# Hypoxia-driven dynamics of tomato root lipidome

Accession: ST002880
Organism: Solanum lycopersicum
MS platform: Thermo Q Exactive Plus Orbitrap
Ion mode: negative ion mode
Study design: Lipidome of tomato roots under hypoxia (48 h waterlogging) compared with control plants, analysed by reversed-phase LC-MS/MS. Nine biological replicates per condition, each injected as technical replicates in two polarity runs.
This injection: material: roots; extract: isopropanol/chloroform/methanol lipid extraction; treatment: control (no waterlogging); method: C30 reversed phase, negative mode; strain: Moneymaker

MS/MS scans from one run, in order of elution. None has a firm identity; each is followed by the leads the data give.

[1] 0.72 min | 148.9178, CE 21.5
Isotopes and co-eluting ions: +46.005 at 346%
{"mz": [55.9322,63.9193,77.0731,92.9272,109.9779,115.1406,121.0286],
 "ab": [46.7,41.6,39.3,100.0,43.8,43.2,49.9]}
Likely inorganic or metal-containing ion.

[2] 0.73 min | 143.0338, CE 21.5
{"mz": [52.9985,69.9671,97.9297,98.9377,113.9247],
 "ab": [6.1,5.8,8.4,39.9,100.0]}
Likely inorganic or metal-containing ion. This scan alone may not settle the call. The spectrum may be mixed.

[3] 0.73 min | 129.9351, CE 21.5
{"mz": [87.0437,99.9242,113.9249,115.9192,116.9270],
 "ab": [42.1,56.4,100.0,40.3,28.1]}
Likely inorganic or metal-containing ion. The spectrum may be mixed.

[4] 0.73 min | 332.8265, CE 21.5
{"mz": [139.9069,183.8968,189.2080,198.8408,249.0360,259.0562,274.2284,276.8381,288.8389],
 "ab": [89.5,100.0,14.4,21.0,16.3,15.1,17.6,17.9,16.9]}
Likely inorganic or metal-containing ion.

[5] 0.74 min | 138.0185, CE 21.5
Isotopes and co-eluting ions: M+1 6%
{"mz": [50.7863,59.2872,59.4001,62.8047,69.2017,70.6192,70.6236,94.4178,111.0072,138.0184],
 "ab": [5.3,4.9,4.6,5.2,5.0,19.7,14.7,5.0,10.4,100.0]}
Likely inorganic or metal-containing ion. This scan alone may not settle the call.

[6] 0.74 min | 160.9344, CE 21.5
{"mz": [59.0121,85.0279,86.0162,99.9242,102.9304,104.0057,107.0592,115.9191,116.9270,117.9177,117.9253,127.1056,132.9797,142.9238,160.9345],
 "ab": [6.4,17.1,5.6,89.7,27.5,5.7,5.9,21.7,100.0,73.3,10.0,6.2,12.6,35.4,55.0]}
Likely inorganic or metal-containing ion. The spectrum may be mixed.

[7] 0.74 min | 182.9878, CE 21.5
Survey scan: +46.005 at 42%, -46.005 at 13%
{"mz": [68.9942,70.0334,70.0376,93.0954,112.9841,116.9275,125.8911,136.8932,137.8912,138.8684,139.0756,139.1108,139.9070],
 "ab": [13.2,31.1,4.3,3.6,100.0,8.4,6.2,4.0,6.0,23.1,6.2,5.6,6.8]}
Likely inorganic or metal-containing ion. This scan alone may not settle the call.

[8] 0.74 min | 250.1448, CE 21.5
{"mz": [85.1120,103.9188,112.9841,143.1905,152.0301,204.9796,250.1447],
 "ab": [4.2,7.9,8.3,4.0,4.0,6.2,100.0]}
Likely inorganic or metal-containing ion. This scan alone may not settle the call. The spectrum may be mixed.

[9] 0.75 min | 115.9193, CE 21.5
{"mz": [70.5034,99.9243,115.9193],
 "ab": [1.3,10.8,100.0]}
Likely inorganic or metal-containing ion. This scan alone may not settle the call.

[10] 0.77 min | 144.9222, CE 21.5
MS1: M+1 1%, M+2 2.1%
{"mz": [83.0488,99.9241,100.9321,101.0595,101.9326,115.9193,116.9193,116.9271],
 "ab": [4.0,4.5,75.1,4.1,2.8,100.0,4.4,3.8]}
Likely inorganic or metal-containing ion.

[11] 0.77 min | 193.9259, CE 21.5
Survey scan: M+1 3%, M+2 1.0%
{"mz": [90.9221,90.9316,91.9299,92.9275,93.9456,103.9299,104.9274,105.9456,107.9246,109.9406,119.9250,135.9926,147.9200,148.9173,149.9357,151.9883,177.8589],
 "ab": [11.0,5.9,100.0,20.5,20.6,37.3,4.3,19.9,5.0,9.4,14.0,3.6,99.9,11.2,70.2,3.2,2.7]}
Likely inorganic or metal-containing ion.

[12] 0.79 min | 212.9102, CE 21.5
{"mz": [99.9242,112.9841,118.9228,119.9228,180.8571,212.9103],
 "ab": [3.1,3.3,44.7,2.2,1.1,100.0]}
Likely inorganic or metal-containing ion.

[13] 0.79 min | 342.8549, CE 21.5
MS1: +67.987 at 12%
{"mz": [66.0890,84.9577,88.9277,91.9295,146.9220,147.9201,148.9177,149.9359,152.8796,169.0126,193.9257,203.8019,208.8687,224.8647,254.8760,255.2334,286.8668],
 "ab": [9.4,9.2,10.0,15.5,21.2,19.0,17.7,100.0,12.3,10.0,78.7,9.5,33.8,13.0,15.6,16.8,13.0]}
Likely inorganic or metal-containing ion.

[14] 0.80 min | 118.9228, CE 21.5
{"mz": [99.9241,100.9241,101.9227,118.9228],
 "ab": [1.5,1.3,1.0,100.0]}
Likely inorganic or metal-containing ion.

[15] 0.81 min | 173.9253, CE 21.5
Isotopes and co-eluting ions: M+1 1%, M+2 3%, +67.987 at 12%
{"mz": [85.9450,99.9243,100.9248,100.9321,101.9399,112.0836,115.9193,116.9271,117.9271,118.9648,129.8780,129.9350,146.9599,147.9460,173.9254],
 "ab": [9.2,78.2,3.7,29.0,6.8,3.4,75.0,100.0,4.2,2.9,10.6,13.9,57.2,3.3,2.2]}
Likely inorganic or metal-containing ion.

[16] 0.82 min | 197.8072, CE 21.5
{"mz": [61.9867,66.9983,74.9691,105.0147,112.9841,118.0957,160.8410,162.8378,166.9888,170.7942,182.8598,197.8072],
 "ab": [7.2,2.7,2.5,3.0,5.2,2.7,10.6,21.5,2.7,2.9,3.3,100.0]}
Likely inorganic or metal-containing ion. This scan alone may not settle the call.

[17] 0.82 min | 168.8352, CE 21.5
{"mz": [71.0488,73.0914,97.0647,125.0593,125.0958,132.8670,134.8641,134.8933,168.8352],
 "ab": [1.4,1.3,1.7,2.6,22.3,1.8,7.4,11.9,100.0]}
Likely inorganic or metal-containing ion. This scan alone may not settle the call. The spectrum may be mixed.

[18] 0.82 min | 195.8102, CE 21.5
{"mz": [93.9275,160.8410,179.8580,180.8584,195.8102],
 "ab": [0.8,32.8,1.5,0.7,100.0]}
Likely inorganic or metal-containing ion.

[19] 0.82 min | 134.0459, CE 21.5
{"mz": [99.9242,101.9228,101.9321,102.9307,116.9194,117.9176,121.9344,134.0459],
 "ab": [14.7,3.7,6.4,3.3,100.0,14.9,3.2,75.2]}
Best ion formula, uncertain: C4H8NO4-. This scan alone may not settle the call. Much of the strong signal is not assigned to this ion. The spectrum may be mixed.

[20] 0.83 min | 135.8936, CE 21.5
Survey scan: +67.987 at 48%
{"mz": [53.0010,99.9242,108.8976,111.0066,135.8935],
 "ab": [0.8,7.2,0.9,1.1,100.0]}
Likely inorganic or metal-containing ion.

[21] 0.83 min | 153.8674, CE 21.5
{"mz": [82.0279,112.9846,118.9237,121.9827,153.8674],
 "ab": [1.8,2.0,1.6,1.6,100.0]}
Likely inorganic or metal-containing ion.

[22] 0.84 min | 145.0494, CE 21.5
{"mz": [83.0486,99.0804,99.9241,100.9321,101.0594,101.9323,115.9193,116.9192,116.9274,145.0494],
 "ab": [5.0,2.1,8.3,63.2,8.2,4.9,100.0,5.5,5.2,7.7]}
Likely inorganic or metal-containing ion. The spectrum may be mixed.
